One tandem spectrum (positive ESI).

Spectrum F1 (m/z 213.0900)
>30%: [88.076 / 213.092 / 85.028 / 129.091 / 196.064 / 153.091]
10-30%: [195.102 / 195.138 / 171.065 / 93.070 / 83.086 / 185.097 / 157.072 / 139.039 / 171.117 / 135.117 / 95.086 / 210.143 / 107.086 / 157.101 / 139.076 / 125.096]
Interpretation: Tentative composition C14H13O2+. This spectrum alone may not be enough to confirm it. Observed at 13.5 min.

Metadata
Instrument: Q Exactive HF
Preparation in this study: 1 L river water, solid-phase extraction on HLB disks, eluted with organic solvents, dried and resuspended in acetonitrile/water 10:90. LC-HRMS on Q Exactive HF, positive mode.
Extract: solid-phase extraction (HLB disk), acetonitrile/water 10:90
Setting: river, Luxembourg monitoring
Method: LC-HRMS Q Exactive HF, positive mode
Material: river surface water
Project: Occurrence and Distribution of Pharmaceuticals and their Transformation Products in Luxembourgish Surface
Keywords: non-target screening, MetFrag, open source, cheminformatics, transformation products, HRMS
